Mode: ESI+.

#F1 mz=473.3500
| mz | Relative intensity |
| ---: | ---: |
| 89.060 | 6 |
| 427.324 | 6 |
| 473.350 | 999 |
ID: Ion formula probably C24H50NaO7+. This scan alone may not settle the call. Elutes at 7.1 min.

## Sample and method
Organism: Homo sapiens
MS platform: maXis
Preparation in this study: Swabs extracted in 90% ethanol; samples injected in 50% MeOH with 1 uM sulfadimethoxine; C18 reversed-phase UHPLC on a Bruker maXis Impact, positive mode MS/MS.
This injection: treatment: after probiotic supplement; material: vaginal swab; method: C18 RP-UHPLC, positive, Bruker maXis Impact; clinical group: pregnant
Dataset: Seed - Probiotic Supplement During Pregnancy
